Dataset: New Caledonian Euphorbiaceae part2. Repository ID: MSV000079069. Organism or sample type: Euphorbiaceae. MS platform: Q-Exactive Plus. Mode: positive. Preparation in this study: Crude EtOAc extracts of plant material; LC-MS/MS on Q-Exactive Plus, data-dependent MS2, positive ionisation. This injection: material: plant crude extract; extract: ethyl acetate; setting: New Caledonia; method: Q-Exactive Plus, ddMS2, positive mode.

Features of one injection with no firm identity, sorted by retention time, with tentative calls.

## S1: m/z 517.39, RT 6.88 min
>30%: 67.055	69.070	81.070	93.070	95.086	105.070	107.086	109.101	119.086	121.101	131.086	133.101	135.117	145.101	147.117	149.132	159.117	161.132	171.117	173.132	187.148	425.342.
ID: Low-mass fragments fit 173.132 C13H17+, 171.117 C13H15+, 159.117 C12H15+, 147.117 C11H15+, 145.101 C11H13+, 135.117 C10H15+, 133.101 C10H13+, 131.086 C10H11+, 121.101 C9H13+, 119.086 C9H11+, 109.101 C8H13+, 107.086 C8H11+, 105.070 C8H9+, 95.086 C7H11+, 93.070 C7H9+, 81.070 C6H9+, 69.070 C5H9+, 67.055 C5H7+. No formula scored well. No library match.

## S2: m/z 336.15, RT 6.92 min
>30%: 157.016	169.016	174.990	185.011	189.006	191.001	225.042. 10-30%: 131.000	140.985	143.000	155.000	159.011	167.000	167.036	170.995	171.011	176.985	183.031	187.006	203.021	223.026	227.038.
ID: No formula scored well. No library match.

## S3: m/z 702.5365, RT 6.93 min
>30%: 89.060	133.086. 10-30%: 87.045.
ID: Low-mass fragments fit 133.086 C6H13O3+, 89.060 C4H9O2+, 87.045 C4H7O2+. No formula scored well. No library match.

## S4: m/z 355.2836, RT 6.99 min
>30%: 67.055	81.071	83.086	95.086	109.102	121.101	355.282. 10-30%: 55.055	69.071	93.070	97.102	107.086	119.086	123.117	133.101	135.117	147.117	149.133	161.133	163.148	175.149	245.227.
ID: Low-mass fragments fit 163.148 C12H19+, 149.133 C11H17+, 147.117 C11H15+, 135.117 C10H15+, 133.101 C10H13+, 123.117 C9H15+, 121.101 C9H13+, 119.086 C9H11+, 109.102 C8H13+, 107.086 C8H11+, 97.102 C7H13+, 95.086 C7H11+, 93.070 C7H9+, 83.086 C6H11+. No formula scored well. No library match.

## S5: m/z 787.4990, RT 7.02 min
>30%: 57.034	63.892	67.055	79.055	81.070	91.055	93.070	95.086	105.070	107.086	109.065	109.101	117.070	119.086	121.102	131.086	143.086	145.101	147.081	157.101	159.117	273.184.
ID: Low-mass fragments fit 159.117 C12H15+, 157.101 C12H13+, 145.101 C11H13+, 143.086 C11H11+, 131.086 C10H11+, 121.102 C9H13+, 119.086 C9H11+, 117.070 C9H9+, 109.101 C8H13+, 109.065 C7H9O+, 107.086 C8H11+, 105.070 C8H9+, 95.086 C7H11+, 93.070 C7H9+, 91.055 C7H7+, 81.070 C6H9+, 79.055 C6H7+. No formula scored well. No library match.

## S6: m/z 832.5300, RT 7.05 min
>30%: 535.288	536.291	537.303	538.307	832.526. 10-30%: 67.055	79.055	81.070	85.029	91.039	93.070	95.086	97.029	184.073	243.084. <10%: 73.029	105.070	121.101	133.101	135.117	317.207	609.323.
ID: Low-mass fragments fit 135.117 C10H15+, 133.101 C10H13+, 121.101 C9H13+, 105.070 C8H9+, 97.029 C5H5O2+, 95.086 C7H11+, 93.070 C7H9+, 91.039 C3H7O3+, 85.029 C4H5O2+, 81.070 C6H9+, 79.055 C6H7+, 73.029 C3H5O2+, 67.055 C5H7+. No formula scored well. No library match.

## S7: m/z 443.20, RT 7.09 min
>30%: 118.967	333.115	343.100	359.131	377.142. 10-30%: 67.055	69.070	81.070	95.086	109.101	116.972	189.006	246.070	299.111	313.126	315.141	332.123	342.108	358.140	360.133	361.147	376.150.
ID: Low-mass fragments fit 109.101 C8H13+, 95.086 C7H11+, 81.070 C6H9+, 69.070 C5H9+, 67.055 C5H7+. No formula scored well. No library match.

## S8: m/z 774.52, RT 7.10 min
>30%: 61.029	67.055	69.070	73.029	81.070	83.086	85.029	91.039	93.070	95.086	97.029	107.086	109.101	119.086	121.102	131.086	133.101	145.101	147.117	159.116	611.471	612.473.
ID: Low-mass fragments fit 147.117 C11H15+, 145.101 C11H13+, 133.101 C10H13+, 131.086 C10H11+, 121.102 C9H13+, 119.086 C9H11+, 109.101 C8H13+, 107.086 C8H11+, 97.029 C5H5O2+, 95.086 C7H11+, 93.070 C7H9+, 91.039 C3H7O3+, 85.029 C4H5O2+, 83.086 C6H11+, 81.070 C6H9+, 69.070 C5H9+. No formula scored well. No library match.

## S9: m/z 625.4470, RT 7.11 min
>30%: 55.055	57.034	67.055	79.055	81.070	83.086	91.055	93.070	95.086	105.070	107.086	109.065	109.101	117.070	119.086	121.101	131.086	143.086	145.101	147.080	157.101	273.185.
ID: Low-mass fragments fit 157.101 C12H13+, 145.101 C11H13+, 143.086 C11H11+, 131.086 C10H11+, 121.101 C9H13+, 119.086 C9H11+, 117.070 C9H9+, 109.101 C8H13+, 109.065 C7H9O+, 107.086 C8H11+, 105.070 C8H9+, 95.086 C7H11+, 93.070 C7H9+, 91.055 C7H7+, 83.086 C6H11+, 81.070 C6H9+, 79.055 C6H7+. No formula scored well. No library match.

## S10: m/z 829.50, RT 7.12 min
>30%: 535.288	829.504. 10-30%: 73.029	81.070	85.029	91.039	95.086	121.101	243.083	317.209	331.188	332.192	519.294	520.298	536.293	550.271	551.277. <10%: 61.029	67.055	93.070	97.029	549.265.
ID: Low-mass fragments fit 121.101 C9H13+, 97.029 C5H5O2+, 95.086 C7H11+, 93.070 C7H9+, 91.039 C3H7O3+, 85.029 C4H5O2+, 81.070 C6H9+, 73.029 C3H5O2+, 67.055 C5H7+, 61.029 C2H5O2+. No formula scored well. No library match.

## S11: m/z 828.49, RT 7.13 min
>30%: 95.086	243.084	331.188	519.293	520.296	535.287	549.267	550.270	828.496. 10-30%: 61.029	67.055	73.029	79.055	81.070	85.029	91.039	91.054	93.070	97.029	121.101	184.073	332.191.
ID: Low-mass fragments fit 121.101 C9H13+, 97.029 C5H5O2+, 95.086 C7H11+, 93.070 C7H9+, 91.054 C7H7+, 91.039 C3H7O3+, 85.029 C4H5O2+, 81.070 C6H9+, 79.055 C6H7+, 67.055 C5H7+. No formula scored well. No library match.

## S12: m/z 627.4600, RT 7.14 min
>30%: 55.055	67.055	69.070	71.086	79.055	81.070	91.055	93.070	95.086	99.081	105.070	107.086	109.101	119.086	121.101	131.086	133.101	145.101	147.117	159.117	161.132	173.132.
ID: Low-mass fragments fit 159.117 C12H15+, 147.117 C11H15+, 145.101 C11H13+, 133.101 C10H13+, 131.086 C10H11+, 121.101 C9H13+, 119.086 C9H11+, 109.101 C8H13+, 107.086 C8H11+, 105.070 C8H9+, 99.081 C6H11O+, 95.086 C7H11+, 93.070 C7H9+, 91.055 C7H7+, 81.070 C6H9+, 79.055 C6H7+, 71.086 C5H11+, 69.070 C5H9+, 67.055 C5H7+. No formula scored well. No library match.

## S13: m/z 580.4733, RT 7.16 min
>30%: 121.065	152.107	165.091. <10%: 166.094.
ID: Low-mass fragments fit 152.107 C9H14NO+, 121.065 C8H9O+. No formula scored well. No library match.

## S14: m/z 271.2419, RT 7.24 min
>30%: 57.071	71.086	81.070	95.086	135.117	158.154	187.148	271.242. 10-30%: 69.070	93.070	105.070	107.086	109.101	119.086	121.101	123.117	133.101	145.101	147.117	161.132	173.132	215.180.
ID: Low-mass fragments fit 173.132 C13H17+, 161.132 C12H17+, 147.117 C11H15+, 145.101 C11H13+, 135.117 C10H15+, 133.101 C10H13+, 123.117 C9H15+, 121.101 C9H13+, 119.086 C9H11+, 109.101 C8H13+, 107.086 C8H11+, 105.070 C8H9+, 95.086 C7H11+, 93.070 C7H9+, 81.070 C6H9+, 71.086 C5H11+, 69.070 C5H9+. No formula scored well. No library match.

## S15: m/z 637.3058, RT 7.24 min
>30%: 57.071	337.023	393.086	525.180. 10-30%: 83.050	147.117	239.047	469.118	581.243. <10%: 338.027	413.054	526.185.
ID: Low-mass fragments fit 147.117 C11H15+, 83.050 C5H7O+. No formula scored well. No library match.

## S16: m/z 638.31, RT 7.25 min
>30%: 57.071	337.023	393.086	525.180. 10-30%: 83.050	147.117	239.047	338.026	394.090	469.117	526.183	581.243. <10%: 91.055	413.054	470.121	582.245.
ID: Ion formula probably C33H51O8P2+. The selected precursor is its M+1 isotope peak. Confidence 0.70.

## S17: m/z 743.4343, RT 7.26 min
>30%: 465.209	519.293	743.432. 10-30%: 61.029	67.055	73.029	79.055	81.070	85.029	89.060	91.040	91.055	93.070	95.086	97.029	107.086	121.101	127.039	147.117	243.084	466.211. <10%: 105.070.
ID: Low-mass fragments fit 147.117 C11H15+, 127.039 C6H7O3+, 121.101 C9H13+, 107.086 C8H11+, 105.070 C8H9+, 97.029 C5H5O2+, 95.086 C7H11+, 93.070 C7H9+, 91.055 C7H7+, 91.040 C3H7O3+, 89.060 C4H9O2+, 85.029 C4H5O2+, 81.070 C6H9+, 79.055 C6H7+, 73.029 C3H5O2+, 67.055 C5H7+. No formula scored well. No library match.

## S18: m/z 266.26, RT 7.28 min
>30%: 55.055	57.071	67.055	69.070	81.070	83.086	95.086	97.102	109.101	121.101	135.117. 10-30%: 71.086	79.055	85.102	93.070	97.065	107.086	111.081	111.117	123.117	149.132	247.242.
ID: Low-mass fragments fit 149.132 C11H17+, 135.117 C10H15+, 123.117 C9H15+, 121.101 C9H13+, 111.117 C8H15+, 109.101 C8H13+, 107.086 C8H11+, 97.102 C7H13+, 95.086 C7H11+, 93.070 C7H9+, 85.102 C6H13+, 83.086 C6H11+, 81.070 C6H9+, 79.055 C6H7+, 71.086 C5H11+, 69.070 C5H9+. No formula scored well. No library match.

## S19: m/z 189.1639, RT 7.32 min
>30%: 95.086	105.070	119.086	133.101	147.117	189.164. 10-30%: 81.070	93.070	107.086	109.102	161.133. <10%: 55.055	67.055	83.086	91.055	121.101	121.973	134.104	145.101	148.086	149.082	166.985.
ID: Possibly a dimer of the ion at 95.086. Low-mass fragments fit 161.133 C12H17+, 147.117 C11H15+, 133.101 C10H13+, 121.101 C9H13+, 119.086 C9H11+, 109.102 C8H13+, 107.086 C8H11+, 105.070 C8H9+, 95.086 C7H11+, 93.070 C7H9+, 91.055 C7H7+, 83.086 C6H11+, 81.070 C6H9+. No formula scored well. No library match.

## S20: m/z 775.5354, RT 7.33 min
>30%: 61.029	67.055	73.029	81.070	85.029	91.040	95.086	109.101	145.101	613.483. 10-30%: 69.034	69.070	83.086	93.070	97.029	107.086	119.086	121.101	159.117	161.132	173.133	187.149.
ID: Low-mass fragments fit 173.133 C13H17+, 161.132 C12H17+, 159.117 C12H15+, 145.101 C11H13+, 121.101 C9H13+, 119.086 C9H11+, 109.101 C8H13+, 107.086 C8H11+, 97.029 C5H5O2+, 95.086 C7H11+, 93.070 C7H9+, 91.040 C3H7O3+, 85.029 C4H5O2+, 83.086 C6H11+, 81.070 C6H9+, 69.070 C5H9+, 67.055 C5H7+. No formula scored well. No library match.

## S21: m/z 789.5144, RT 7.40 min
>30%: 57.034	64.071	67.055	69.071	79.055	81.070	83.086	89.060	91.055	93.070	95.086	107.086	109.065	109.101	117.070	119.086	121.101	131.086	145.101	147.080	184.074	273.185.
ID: Low-mass fragments fit 145.101 C11H13+, 131.086 C10H11+, 121.101 C9H13+, 119.086 C9H11+, 117.070 C9H9+, 109.101 C8H13+, 109.065 C7H9O+, 107.086 C8H11+, 95.086 C7H11+, 93.070 C7H9+, 91.055 C7H7+, 89.060 C4H9O2+, 83.086 C6H11+, 81.070 C6H9+, 79.055 C6H7+. No formula scored well. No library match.

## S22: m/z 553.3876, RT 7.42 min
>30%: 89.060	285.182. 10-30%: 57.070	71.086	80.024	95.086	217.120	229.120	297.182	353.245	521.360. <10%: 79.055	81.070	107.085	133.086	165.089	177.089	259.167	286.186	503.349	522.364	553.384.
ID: Low-mass fragments fit 133.086 C6H13O3+, 107.085 C8H11+, 95.086 C7H11+, 89.060 C4H9O2+, 81.070 C6H9+. No formula scored well. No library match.
